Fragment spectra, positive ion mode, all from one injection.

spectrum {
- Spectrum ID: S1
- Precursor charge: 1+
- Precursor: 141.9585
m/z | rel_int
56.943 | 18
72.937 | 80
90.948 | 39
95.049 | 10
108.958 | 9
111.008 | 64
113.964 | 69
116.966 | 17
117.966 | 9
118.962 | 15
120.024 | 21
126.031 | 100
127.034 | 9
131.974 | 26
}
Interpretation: Likely iron adduct ion: FeC3H4NO2+. It comes off at 1.8 min.

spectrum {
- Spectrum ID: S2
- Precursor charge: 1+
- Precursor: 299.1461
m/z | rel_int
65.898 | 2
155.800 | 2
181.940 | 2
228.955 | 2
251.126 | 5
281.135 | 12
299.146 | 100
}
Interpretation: Best ion formula, uncertain: C13H24NaO6+. It comes off at 1.9 min.
Peak formulas, by exact mass: 299.146 C13H24NaO6+ (precursor) | 281.135 C13H22NaO5+ | 251.126 C12H20NaO4+

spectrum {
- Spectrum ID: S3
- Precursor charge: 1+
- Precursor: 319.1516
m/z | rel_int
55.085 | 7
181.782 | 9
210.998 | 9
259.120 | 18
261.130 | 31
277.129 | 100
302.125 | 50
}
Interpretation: Best ion formula, uncertain: C14H19N6O3+. It comes off at 1.8 min.
Peak formulas, by exact mass: 302.125 C14H16N5O3+ | 277.129 C13H17N4O3+ | 259.120 C13H15N4O2+

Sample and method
Species: Homo sapiens
Mass spectrometer: Q Exactive
Preparation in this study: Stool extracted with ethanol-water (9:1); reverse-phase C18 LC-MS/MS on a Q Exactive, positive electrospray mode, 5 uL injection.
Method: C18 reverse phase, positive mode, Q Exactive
Time: visit 1
Treatment: baseline (normal sleep)
Extract: ethanol-water (9:1)
Material: stool
Study: ONR Primary - Stool
